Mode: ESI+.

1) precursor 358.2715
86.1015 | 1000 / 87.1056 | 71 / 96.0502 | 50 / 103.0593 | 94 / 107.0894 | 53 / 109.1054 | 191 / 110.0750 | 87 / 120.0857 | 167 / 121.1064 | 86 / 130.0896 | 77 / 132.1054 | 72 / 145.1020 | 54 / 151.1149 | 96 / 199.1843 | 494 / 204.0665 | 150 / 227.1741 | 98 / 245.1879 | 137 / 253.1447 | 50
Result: Ion formula probably C18H36N3O4+. Much of the strong signal is not assigned to this ion. RT 3.8 min.

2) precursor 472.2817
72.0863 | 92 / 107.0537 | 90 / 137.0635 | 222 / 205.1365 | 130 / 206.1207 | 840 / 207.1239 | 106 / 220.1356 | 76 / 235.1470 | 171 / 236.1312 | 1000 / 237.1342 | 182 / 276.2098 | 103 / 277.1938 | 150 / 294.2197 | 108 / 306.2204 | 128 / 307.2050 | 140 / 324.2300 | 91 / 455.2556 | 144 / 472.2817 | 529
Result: Ion formula probably C26H38N3O5+. Confidence 0.64. RT 3.5 min.
Possible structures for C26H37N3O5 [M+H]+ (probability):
  COc1cc(CCC(=O)NCCCN(CCCCN)C(=O)CCc2ccc(O)cc2)ccc1O (in silico) 0.07
  COc1cc(CCC(=O)NCCCCNCCCNC(=O)CCc2ccc(O)cc2)ccc1O (in silico) 0.03
  other 0.90
Peak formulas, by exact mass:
  m/z 472.2817 C26H38N3O5+ precursor
  m/z 455.2556 C26H35N2O5+ (loss of NH3)
  m/z 324.2300 C17H30N3O3+
  m/z 307.2050 C17H27N2O3+
  m/z 306.2204 C17H28N3O2+
  m/z 294.2197 C16H28N3O2+
  m/z 277.1938 C16H25N2O2+
  m/z 276.2098 C16H26N3O+
  m/z 236.1312 C13H18NO3+
  m/z 235.1470 C13H19N2O2+
  m/z 220.1356 C13H18NO2+
  m/z 205.1365 C12H17N2O+

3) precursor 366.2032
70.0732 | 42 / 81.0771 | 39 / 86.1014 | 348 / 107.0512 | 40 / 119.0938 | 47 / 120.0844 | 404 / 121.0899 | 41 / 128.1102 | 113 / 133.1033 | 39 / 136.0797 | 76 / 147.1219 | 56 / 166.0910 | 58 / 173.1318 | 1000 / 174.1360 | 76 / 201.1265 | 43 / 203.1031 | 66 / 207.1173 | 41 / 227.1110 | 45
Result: Ion formula probably C18H28N3O5+. A better scan would help confirm this. RT 3.6 min.

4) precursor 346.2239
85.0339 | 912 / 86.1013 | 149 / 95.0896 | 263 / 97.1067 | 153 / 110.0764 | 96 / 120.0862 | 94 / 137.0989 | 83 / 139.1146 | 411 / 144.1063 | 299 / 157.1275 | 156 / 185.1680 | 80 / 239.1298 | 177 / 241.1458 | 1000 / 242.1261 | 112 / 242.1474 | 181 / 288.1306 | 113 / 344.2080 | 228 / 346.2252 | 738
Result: Ion formula probably C17H32NO6+. Much of the strong signal is not assigned to this ion. RT 3.6 min.

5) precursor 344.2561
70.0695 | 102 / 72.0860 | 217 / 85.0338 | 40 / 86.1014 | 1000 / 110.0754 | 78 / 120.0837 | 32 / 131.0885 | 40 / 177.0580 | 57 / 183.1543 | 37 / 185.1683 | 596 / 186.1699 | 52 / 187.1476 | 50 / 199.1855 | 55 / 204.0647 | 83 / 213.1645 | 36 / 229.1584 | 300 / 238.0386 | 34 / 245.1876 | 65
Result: Ion formula probably C17H34N3O4+. A better scan would help confirm this. Much of the strong signal is not assigned to this ion. RT 3.5 min.

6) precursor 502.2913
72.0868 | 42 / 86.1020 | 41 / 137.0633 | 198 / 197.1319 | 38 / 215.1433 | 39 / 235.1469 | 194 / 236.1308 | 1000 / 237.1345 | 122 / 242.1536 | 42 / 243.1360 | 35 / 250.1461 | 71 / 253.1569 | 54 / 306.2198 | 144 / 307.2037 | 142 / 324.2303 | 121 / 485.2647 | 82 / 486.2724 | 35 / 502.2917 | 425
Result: Ion formula probably C27H40N3O6+. Confidence 0.60. RT 3.5 min.
Possible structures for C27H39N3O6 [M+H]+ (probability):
  COc1cc(CCC(=O)NCCCN(CCCCN)C(=O)CCc2ccc(O)c(OC)c2)ccc1O (in silico) 0.09
  COc1cc(CCC(=O)NCCCCNCCCNC(=O)CCc2ccc(O)c(OC)c2)ccc1O (in silico) 0.04
  other 0.87
Peak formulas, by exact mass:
  m/z 502.2917 C27H40N3O6+ precursor
  m/z 324.2303 C17H30N3O3+
  m/z 307.2037 C17H27N2O3+
  m/z 306.2198 C17H28N3O2+
  m/z 253.1569 C13H21N2O3+
  m/z 250.1461 C14H20NO3+
  m/z 236.1308 C13H18NO3+
  m/z 235.1469 C13H19N2O2+

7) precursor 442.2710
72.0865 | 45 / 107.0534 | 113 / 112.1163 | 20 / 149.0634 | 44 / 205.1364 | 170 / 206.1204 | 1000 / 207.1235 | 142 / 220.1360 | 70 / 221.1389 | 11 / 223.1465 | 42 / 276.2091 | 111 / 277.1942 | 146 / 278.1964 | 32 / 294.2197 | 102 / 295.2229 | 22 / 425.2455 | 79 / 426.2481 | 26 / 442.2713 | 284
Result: Ion C25H36N3O4+, likely [M+H]+ of C25H35N3O4; structure open. Likely class: Phenols. Confidence 0.88. RT 3.4 min.
Possible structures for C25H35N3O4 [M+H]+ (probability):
  NCCCCN(CCCNC(=O)CCc1ccc(O)cc1)C(=O)CCc1ccc(O)cc1 (in silico) 0.11
  O=C(CCc1ccc(O)cc1)NCCCCNCCCNC(=O)CCc1ccc(O)cc1 (in silico) 0.05
  other 0.84
Peak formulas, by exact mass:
  m/z 442.2713 C25H36N3O4+ precursor
  m/z 425.2455 C25H33N2O4+ (loss of NH3)
  m/z 294.2197 C16H28N3O2+
  m/z 277.1942 C16H25N2O2+
  m/z 276.2091 C16H26N3O+
  m/z 223.1465 C12H19N2O2+
  m/z 220.1360 C13H18NO2+
  m/z 206.1204 C12H16NO2+
  m/z 205.1364 C12H17N2O+

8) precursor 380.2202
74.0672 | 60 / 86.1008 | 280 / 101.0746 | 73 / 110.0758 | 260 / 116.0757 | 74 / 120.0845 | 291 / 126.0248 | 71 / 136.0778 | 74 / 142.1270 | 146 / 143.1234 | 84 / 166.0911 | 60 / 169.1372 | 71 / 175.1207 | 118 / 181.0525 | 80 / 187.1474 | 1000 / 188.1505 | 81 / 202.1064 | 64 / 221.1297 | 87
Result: The ion is C19H30N3O5+. A better scan would help confirm this. RT 3.6 min.

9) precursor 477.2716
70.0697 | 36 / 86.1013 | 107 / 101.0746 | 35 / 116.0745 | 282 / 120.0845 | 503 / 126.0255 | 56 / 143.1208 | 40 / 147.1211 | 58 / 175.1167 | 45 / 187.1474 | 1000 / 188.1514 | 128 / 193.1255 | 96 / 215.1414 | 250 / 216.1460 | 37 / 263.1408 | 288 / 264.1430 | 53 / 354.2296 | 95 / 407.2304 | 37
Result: Ion formula probably C24H37N4O6+. A better scan would help confirm this. RT 3.7 min.

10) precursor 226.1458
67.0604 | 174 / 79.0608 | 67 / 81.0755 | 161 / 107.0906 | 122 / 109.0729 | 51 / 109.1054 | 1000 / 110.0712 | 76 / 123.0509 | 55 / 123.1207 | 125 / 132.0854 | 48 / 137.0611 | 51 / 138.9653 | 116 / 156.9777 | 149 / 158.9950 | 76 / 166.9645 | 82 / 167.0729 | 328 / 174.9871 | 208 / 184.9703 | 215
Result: Ion formula probably C12H20NO3+. A better scan would help confirm this. Much of the strong signal is not assigned to this ion. RT 3.4 min.

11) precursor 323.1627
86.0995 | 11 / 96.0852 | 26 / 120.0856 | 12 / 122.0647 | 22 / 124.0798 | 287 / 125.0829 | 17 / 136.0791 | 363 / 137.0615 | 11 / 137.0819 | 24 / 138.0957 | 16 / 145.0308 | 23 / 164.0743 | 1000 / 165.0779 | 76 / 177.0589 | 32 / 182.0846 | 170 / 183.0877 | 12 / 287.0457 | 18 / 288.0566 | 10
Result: The ion is C16H23N2O5+. A better scan would help confirm this. Much of the strong signal is not assigned to this ion. RT 3.5 min.

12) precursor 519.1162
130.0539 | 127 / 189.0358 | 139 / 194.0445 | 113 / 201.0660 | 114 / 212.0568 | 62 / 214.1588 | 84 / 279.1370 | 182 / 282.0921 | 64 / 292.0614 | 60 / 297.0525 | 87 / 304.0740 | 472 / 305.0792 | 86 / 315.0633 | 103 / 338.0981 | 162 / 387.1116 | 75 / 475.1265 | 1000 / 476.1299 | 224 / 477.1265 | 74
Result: Likely iron adduct ion: FeC18H29N3O11+. A better scan would help confirm this. Confidence 0.66. RT 3.3 min.

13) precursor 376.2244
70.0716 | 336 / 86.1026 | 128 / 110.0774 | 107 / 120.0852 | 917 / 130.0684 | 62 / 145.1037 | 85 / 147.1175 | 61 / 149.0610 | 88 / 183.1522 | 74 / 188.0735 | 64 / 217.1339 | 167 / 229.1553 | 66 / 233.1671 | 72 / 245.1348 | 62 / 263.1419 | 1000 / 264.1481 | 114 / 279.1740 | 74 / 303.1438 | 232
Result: Ion formula probably C20H30N3O4+. A better scan would help confirm this. RT 3.7 min.

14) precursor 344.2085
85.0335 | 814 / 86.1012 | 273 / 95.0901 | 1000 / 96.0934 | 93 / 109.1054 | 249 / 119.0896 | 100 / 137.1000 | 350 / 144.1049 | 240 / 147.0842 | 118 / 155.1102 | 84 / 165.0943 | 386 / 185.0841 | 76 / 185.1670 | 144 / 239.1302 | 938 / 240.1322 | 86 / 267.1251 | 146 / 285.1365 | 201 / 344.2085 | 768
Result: Ion formula probably C17H30NO6+. A better scan would help confirm this. Much of the strong signal is not assigned to this ion. RT 3.6 min.

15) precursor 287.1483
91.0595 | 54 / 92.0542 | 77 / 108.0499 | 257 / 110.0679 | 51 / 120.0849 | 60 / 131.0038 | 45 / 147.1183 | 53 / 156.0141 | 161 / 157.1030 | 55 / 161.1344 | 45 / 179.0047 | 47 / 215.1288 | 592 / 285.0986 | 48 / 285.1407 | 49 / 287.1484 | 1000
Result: Ion C12H24NaO6+, likely [M+Na]+ of C12H24O6; structure open. Likely class: Carboxylic acids and derivatives. Confidence 0.86. RT 3.6 min.
Possible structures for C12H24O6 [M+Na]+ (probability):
  3-[2-[2-(2-propoxyethoxy)ethoxy]ethoxy]propanoic acid, CCCOCCOCCOCCOCCC(=O)O 0.49
  CC(C)OCCOCCOCCOCCC(=O)O 0.03
  CC(O)COC(C)COC(C)COC(C)C(=O)O (in silico) 0.03
  other 0.45
Peak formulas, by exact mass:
  m/z 287.1484 C12H24NaO6+ precursor
  m/z 215.1288 C11H19O4+ (loss of CH5NaO2)
  m/z 157.1030 C12H13+
  m/z 147.1183 C11H15+

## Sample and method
Organism: Mus musculus
Mass spectrometer: impact
Run details: health: Chagas disease (infected); treatment: Trypanosoma cruzi infection (CL+Luc); extract: 50% methanol; material: feces; infection phase: pre; latitude and longitude as deposited: 32.84 N, 117.26 W; time: day 0 post-infection; method: LC-MS C18 positive ESI, maXis Impact
